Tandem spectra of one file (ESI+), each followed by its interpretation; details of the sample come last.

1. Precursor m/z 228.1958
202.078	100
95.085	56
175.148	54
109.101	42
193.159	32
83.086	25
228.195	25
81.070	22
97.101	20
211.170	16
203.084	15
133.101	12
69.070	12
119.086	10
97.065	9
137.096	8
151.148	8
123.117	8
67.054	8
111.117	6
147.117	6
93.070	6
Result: Composition C13H26NO2+; not identified further. Elutes at 10.4 min.
Assigned peaks: 228.195: C13H26NO2+ (precursor) | 211.170: C13H23O2+ | 193.159: C13H21O+ | 175.148: C13H19+ | 151.148: C11H19+ | 147.117: C11H15+ | 133.101: C10H13+ | 123.117: C9H15+ | 119.086: C9H11+ | 111.117: C8H15+ | 109.101: C8H13+ | 97.101: C7H13+ | 97.065: C6H9O+ | 95.085: C7H11+ | 93.070: C7H9+ | 83.086: C6H11+ | 81.070: C6H9+ | 69.070: C5H9+ | 67.054: C5H7+

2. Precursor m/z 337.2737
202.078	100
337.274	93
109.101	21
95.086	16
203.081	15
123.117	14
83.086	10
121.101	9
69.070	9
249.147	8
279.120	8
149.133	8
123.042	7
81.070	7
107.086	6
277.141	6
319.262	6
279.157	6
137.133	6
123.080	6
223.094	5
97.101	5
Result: Likely formula C21H36O3 ([M+H]+, ion C21H37O3+). Elutes at 10.3 min.

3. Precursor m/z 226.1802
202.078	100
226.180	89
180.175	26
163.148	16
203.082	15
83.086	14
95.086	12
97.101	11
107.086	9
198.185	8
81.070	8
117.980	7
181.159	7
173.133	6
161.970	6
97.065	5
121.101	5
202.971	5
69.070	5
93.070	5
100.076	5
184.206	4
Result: Composition C13H24NO2+; not identified further. Elutes at 10.4 min.

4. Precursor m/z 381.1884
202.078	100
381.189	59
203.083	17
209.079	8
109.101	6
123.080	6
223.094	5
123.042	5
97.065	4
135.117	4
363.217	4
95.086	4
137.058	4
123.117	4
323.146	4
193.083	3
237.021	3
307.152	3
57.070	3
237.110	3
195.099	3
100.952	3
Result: Likely formula C18H30O7 ([M+Na]+, ion C18H30NaO7+). Elutes at 10.4 min.

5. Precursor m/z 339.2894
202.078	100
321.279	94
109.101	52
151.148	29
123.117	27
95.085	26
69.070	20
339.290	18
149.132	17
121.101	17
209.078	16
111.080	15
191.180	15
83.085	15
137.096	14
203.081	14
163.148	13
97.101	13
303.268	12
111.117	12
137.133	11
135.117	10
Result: Composition C21H39O3+; not identified further. Elutes at 10.5 min.
Assigned peaks: 339.290: C21H39O3+ (precursor) | 321.279: C21H37O2+ | 303.268: C21H35O+ | 191.180: C14H23+ | 163.148: C12H19+ | 151.148: C11H19+ | 149.132: C11H17+ | 137.133: C10H17+ | 137.096: C9H13O+ | 135.117: C10H15+ | 123.117: C9H15+ | 121.101: C9H13+ | 111.117: C8H15+ | 111.080: C7H11O+ | 109.101: C8H13+ | 97.101: C7H13+ | 95.085: C7H11+ | 83.085: C6H11+ | 69.070: C5H9+

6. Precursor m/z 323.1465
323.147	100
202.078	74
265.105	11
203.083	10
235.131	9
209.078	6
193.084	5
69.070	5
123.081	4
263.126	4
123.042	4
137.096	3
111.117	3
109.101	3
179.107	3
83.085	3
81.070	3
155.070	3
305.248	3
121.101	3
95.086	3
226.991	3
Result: Tentative composition C15H24NaO6+. Elutes at 10.4 min.

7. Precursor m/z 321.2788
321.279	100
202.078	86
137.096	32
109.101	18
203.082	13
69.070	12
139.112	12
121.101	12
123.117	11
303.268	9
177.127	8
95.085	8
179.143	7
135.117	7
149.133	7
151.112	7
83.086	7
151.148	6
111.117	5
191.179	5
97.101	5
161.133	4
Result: Composition C21H37O2+; not identified further. Elutes at 10.5 min.

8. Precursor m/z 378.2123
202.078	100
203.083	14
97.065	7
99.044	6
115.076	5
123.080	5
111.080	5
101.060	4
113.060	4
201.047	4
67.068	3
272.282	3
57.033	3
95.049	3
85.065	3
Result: Tentative composition C17H32NO8+. Elutes at 10.4 min.
Structure candidates for C17H28O8 [M+NH4]+, most likely first: C(OCC(COCC1CO1)(COCC1CO1)COCC1CO1)C1CO1, p=0.19 | something else, p=0.81
Assigned peaks: 123.080: C8H11O+ | 115.076: C6H11O2+ | 111.080: C7H11O+ | 101.060: C5H9O2+ | 99.044: C5H7O2+ | 97.065: C6H9O+

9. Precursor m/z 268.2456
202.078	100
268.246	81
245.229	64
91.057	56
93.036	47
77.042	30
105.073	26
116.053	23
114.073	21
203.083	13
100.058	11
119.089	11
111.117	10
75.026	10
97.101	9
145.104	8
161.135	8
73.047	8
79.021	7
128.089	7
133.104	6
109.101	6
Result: Not annotated. Elutes at 10.4 min.

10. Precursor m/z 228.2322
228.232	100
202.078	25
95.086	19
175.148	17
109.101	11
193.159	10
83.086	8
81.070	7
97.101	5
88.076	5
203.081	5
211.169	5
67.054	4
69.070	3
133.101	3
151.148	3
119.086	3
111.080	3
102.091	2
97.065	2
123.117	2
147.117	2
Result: Likely formula C14H29NO ([M+H]+, ion C14H30NO+). Elutes at 10.5 min.
Structure candidates for C14H29NO [M+H]+, most likely first: 2-aminotetradec-3-en-1-ol, CCCCCCCCCCC=CC(N)CO, p=0.27 | something else, p=0.73
Assigned peaks: 228.232: C14H30NO+ (precursor) | 151.148: C11H19+ | 123.117: C9H15+ | 111.080: C7H11O+ | 109.101: C8H13+ | 102.091: C5H12NO+ | 97.101: C7H13+ | 97.065: C6H9O+ | 95.086: C7H11+ | 88.076: C4H10NO+ | 83.086: C6H11+ | 81.070: C6H9+ | 69.070: C5H9+ | 67.054: C5H7+

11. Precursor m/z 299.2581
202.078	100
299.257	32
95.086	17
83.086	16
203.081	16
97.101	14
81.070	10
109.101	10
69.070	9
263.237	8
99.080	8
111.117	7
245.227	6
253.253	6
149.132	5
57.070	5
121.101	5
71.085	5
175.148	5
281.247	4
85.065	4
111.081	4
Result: Likely formula C18H34O3 ([M+H]+, ion C18H35O3+). Elutes at 10.5 min.

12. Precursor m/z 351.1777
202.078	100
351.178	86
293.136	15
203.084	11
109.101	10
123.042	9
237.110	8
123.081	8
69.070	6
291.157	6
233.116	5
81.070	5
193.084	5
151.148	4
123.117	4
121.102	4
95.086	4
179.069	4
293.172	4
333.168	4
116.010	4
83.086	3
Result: Tentative composition C17H28NaO6+. Elutes at 10.3 min.

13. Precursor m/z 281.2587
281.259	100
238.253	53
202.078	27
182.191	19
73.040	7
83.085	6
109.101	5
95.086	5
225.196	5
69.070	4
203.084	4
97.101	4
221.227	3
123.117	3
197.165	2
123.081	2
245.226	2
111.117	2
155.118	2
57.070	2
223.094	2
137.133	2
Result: Likely formula C17H32N2O ([M+H]+, ion C17H33N2O+). Elutes at 10.4 min.
Assigned peaks: 281.259: C17H33N2O+ (precursor) | 238.253: C16H32N+ | 225.196: C13H25N2O+ | 221.227: C16H29+ | 197.165: C11H21N2O+ | 182.191: C12H24N+ | 155.118: C8H15N2O+ | 123.117: C9H15+ | 123.081: C8H11O+ | 111.117: C8H15+ | 109.101: C8H13+ | 97.101: C7H13+ | 95.086: C7H11+ | 83.085: C6H11+ | 73.040: C2H5N2O+ | 69.070: C5H9+

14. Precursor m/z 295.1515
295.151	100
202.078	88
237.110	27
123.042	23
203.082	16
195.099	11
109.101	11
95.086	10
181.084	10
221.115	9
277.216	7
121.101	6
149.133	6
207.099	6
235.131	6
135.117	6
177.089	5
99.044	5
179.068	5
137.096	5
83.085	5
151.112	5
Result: Likely magnesium adduct ion: MgC16H24O2Na+. Elutes at 10.4 min.

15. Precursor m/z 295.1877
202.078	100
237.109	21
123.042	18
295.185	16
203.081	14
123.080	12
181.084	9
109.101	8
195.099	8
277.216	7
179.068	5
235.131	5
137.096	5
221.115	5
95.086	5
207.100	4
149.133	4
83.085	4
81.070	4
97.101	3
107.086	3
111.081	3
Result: Tentative composition C15H28NaO4+. Another ion of the same compound would help confirm this. Elutes at 10.3 min.

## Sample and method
MS platform: Orbitrap Exploris 480
Study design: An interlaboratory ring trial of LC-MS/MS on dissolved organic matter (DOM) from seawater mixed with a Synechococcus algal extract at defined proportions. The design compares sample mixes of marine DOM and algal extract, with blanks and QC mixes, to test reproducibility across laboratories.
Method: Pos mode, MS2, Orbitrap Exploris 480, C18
Run type: blank
Title: DOM Interlab Ring Trial LCMS - Lab 26
